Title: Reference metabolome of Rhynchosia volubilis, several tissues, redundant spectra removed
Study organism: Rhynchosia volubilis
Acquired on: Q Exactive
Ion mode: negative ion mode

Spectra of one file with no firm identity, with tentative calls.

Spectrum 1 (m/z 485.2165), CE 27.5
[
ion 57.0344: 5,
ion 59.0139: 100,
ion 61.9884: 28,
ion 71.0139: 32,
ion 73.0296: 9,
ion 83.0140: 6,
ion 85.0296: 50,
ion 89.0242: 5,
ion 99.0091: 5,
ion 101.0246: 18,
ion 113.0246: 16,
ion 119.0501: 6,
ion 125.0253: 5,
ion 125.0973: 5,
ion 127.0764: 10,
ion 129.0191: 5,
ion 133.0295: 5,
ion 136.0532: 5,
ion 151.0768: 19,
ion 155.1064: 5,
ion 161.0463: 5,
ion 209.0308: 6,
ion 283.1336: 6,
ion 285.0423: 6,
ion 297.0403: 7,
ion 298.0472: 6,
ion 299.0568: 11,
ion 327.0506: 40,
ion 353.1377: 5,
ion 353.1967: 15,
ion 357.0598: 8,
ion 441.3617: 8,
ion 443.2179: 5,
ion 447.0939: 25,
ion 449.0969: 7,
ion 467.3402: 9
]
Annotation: Low-mass fragments fit 151.0768 C9H11O2-, 127.0764 C7H11O2-, 125.0973 C8H13O-, 119.0501 C8H7O-, 113.0246 C5H5O3-, 101.0246 C4H5O3-, 99.0091 C4H3O3-, 89.0242 C3H5O3-, 85.0296 C4H5O2-, 83.0140 C4H3O2-, 73.0296 C3H5O2-, 71.0139 C3H3O2-, 59.0139 C2H3O2-, 57.0344 C3H5O-. Often a marker: 113.0246 (hexuronic acid or hexose fragment); isomers are possible. No confident formula. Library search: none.

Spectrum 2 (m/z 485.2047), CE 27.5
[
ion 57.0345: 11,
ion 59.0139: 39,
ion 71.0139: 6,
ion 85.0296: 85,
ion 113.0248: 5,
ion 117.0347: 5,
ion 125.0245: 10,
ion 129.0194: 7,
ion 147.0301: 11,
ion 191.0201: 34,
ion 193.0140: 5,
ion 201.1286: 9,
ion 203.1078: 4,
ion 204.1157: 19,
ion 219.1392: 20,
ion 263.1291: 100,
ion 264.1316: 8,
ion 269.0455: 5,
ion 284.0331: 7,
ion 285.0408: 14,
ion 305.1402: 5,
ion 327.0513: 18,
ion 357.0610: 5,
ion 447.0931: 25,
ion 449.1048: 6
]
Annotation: Low-mass fragments fit 147.0301 C5H7O5-, 129.0194 C5H5O4-, 125.0245 C6H5O3-, 85.0296 C4H5O2-, 71.0139 C3H3O2-, 59.0139 C2H3O2-, 57.0345 C3H5O-. Candidate ion formulas, none certain: C24H29N4O7- (score 0.39, explains 88%). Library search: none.

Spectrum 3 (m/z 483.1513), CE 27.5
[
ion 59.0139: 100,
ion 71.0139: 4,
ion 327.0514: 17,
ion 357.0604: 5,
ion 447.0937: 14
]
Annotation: Low-mass fragments fit 59.0139 C2H3O2-. No confident formula. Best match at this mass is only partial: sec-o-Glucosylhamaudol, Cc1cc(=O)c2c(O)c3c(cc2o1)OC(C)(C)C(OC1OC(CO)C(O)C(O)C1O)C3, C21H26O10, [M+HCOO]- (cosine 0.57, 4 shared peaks).

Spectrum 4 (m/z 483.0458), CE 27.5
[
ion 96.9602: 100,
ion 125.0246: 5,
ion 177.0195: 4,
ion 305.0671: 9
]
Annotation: Low-mass fragments fit 125.0246 C6H5O3-. Candidate ion formulas, none certain: C16H19O15S- (score 0.12, explains 100%). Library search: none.

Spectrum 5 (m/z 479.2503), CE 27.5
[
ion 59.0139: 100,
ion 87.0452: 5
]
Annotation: Ion formula probably C22H39O11-. Estimated probability 0.67.
Peak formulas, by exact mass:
  59.0139 C2H3O2-
  87.0452 C4H7O2-

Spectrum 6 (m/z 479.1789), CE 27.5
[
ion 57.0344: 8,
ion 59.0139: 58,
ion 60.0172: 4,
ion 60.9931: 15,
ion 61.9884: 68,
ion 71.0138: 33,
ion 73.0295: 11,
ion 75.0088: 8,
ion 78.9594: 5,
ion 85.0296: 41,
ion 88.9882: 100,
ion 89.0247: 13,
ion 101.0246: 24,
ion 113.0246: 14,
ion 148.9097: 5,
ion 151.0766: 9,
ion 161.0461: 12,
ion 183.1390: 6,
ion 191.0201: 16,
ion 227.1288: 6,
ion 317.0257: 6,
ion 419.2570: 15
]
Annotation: Low-mass fragments fit 161.0461 C6H9O5-, 151.0766 C9H11O2-, 113.0246 C5H5O3-, 101.0246 C4H5O3-, 89.0247 C3H5O3-, 85.0296 C4H5O2-, 75.0088 C2H3O3-, 73.0295 C3H5O2-, 71.0138 C3H3O2-, 59.0139 C2H3O2-, 57.0344 C3H5O-. Candidate ion formulas, none certain: C21H27N4O9- (score 0.28, explains 90%). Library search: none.

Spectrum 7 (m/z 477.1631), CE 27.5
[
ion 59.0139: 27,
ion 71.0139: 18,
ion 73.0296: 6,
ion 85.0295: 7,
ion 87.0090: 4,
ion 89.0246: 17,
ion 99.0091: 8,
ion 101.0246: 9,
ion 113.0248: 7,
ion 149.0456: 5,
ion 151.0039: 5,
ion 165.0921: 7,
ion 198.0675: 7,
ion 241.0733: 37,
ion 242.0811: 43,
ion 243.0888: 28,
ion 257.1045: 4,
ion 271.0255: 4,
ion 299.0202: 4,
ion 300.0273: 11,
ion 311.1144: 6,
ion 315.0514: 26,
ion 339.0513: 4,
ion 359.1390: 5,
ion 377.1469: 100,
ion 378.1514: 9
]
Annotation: Low-mass fragments fit 149.0456 C5H9O5-, 113.0248 C5H5O3-, 101.0246 C4H5O3-, 99.0091 C4H3O3-, 89.0246 C3H5O3-, 85.0295 C4H5O2-, 73.0296 C3H5O2-, 71.0139 C3H3O2-, 59.0139 C2H3O2-. Often a marker: 89.0246 (lactate); isomers are possible. Candidate ion formulas, none certain: C21H25N4O9- (score 0.32, explains 96%). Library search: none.

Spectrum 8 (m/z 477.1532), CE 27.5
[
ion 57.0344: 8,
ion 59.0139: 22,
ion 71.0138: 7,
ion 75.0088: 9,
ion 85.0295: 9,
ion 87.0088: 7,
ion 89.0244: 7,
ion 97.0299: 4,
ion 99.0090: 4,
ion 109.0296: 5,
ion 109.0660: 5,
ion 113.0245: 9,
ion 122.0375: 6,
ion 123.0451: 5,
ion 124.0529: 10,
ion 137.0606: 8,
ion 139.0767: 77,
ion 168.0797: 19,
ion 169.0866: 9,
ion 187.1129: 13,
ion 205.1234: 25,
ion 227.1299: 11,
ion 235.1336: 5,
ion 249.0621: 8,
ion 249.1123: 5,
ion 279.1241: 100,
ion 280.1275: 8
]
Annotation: Low-mass fragments fit 139.0767 C8H11O2-, 123.0451 C7H7O2-, 113.0245 C5H5O3-, 89.0244 C3H5O3-, 87.0088 C3H3O3-, 85.0295 C4H5O2-, 75.0088 C2H3O3-, 71.0138 C3H3O2-, 59.0139 C2H3O2-, 57.0344 C3H5O-. No confident formula. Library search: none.

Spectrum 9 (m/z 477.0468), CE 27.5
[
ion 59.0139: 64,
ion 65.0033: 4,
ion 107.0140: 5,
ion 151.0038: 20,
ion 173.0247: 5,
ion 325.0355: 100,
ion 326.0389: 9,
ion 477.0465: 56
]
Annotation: Ion formula probably C24H13O11-. Estimated probability 0.59.
Peak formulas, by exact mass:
  65.0033 C4HO-
  325.0355 C17H9O7- loss of C7H4O4
  477.0465 C24H13O11- precursor

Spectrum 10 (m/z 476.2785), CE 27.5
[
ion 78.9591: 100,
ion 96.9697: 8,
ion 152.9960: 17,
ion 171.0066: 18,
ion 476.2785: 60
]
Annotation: [M-H]- of C23H44NO7P; probably GP-NAE 18:2, CCCCCC=CCC=CCCCCCCCC(=O)NCCOP(=O)(O)OCC(O)CO or a near isomer. Class: Glycerophospholipids. Estimated probability 0.78.
Structure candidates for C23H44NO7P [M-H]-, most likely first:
  0.78 GP-NAE 18:2, CCCCCC=CCC=CCCCCCCCC(=O)NCCOP(=O)(O)OCC(O)CO
  0.22 none of these
Peak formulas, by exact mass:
  78.9591 O3P-
  96.9697 H2O4P-
  152.9960 C3H6O5P-
  171.0066 C3H8O6P-
  476.2785 C23H43NO7P- precursor

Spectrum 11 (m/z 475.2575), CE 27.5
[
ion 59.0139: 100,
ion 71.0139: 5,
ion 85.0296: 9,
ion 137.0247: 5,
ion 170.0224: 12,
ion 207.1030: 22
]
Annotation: Ion formula probably C23H39O10-. Estimated probability 0.69.
Peak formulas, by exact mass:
  59.0139 C2H3O2-
  71.0139 C3H3O2-
  85.0296 C4H5O2-
  137.0247 C7H5O3-
  170.0224 C7H6O5-•
  207.1030 C12H15O3-

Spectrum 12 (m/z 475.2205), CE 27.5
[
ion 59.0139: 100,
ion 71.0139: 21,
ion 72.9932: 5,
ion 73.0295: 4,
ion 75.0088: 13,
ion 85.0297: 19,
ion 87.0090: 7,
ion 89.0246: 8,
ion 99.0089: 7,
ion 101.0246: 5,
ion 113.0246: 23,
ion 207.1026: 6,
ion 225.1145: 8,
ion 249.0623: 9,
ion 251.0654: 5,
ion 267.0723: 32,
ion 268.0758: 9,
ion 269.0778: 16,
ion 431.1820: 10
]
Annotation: Low-mass fragments fit 113.0246 C5H5O3-, 99.0089 C4H3O3-, 89.0246 C3H5O3-, 87.0090 C3H3O3-, 85.0297 C4H5O2-, 75.0088 C2H3O3-, 71.0139 C3H3O2-, 59.0139 C2H3O2-. Often a marker: 113.0246 (hexuronic acid or hexose fragment); isomers are possible. No confident formula. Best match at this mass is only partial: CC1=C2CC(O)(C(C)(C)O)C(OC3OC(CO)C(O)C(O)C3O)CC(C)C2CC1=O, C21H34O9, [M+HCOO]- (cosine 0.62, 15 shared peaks). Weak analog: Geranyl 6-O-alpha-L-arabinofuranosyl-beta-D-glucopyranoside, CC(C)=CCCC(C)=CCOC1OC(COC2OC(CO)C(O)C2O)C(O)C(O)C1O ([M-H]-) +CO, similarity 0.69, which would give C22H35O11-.

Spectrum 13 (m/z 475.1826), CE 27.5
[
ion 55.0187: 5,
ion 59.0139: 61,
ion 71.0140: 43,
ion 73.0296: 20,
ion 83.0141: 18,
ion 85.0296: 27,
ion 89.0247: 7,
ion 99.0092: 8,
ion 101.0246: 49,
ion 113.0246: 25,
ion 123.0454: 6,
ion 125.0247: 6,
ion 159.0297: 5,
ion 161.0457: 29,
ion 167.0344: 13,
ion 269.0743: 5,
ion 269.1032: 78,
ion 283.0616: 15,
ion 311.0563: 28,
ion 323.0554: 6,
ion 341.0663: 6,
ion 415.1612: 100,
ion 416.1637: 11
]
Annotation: Tentatively CC1OC(OCc2ccccc2)C(O)C(OC2OC(CO)C(O)C(O)C2O)C1O or a related isomer (C19H28O10, [M+CH3COO]-). Estimated probability 0.51.
Peak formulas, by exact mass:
  55.0187 C3H3O-
  59.0139 C2H3O2-
  71.0140 C3H3O2-
  73.0296 C3H5O2-
  83.0141 C4H3O2-
  85.0296 C4H5O2-
  89.0247 C3H5O3-
  99.0092 C4H3O3-
  101.0246 C4H5O3-
  113.0246 C5H5O3-
  123.0454 C7H7O2-
  125.0247 C6H5O3-
  159.0297 C6H7O5-
  161.0457 C6H9O5-
  167.0344 C8H7O4-
  269.1032 C13H17O6-
  415.1612 C19H27O10- loss of C2H4O2

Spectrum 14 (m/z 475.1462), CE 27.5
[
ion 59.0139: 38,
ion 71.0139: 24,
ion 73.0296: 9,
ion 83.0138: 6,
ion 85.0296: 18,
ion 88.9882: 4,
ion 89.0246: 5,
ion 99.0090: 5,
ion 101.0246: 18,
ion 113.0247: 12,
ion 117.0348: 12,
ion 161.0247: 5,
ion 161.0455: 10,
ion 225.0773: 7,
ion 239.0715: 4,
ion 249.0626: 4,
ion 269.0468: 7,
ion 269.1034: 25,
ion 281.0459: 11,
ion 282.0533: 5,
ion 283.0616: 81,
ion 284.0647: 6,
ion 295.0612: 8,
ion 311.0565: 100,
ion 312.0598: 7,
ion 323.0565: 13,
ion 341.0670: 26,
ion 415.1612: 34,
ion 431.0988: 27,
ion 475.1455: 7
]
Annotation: Ion formula probably C20H27O13-. Estimated probability 0.61.
Structure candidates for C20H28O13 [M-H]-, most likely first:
  0.20 Amygdalinic acid, O=C(O)C(OC1OC(COC2OC(CO)C(O)C(O)C2O)C(O)C(O)C1O)c1ccccc1
  0.05 OCC1OC(OC2C(O)C(CO)OC(OCc3ccc4c(c3)OCO4)C2O)C(O)C(O)C1O
  0.75 none of these
Peak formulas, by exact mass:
  59.0139 C2H3O2-
  71.0139 C3H3O2-
  73.0296 C3H5O2-
  83.0138 C4H3O2-
  85.0296 C4H5O2-
  88.9882 C2HO4-
  89.0246 C3H5O3-
  99.0090 C4H3O3-
  101.0246 C4H5O3-
  113.0247 C5H5O3-
  117.0348 C8H5O-
  161.0247 C9H5O3-
  161.0455 C6H9O5-
  225.0773 C11H13O5-
  239.0715 C15H11O3-
  249.0626 C9H13O8-
  269.1034 C13H17O6-
  295.0612 C17H11O5- loss of C3H16O8
  311.0565 C17H11O6- loss of C3H16O7
  341.0670 C18H13O7- loss of C2H14O6
  475.1455 C20H27O13- precursor

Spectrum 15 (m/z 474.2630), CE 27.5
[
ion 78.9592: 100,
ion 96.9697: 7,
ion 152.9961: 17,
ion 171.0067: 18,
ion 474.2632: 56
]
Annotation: Tentatively GP-NAE 18:3, CCC=CCC=CCC=CCCCCCCCC(=O)NCCOP(=O)(O)OCC(O)CO or a related isomer (C23H42NO7P, [M-H]-). Estimated probability 0.58.
Structure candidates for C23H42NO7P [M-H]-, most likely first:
  0.58 GP-NAE 18:3, CCC=CCC=CCC=CCCCCCCCC(=O)NCCOP(=O)(O)OCC(O)CO
  0.06 CCC=CCC=CCC=CCCCCCCCC(=O)C(CN)OP(=O)(O)OCC(O)CO
  0.36 none of these
Peak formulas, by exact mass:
  78.9592 O3P-
  96.9697 H2O4P-
  152.9961 C3H6O5P-
  171.0067 C3H8O6P-
  474.2632 C23H41NO7P- precursor

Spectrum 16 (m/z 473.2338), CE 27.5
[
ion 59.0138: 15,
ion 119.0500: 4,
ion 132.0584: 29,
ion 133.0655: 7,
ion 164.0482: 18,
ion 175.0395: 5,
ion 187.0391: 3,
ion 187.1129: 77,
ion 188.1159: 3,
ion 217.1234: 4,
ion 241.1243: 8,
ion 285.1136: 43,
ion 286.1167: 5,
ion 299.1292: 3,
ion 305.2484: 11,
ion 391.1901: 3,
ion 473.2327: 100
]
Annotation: Ion formula probably C30H33O5-. Estimated probability 0.79.
Peak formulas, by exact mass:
  59.0138 C2H3O2-
  119.0500 C8H7O-
  132.0584 C9H8O-•
  133.0655 C9H9O-
  164.0482 C9H8O3-•
  175.0395 C10H7O3-
  187.1129 C13H15O-
  217.1234 C14H17O2-
  241.1243 C16H17O2-
  285.1136 C17H17O4- loss of C13H16O
  299.1292 C18H19O4- loss of C12H14O
  473.2327 C30H33O5- precursor
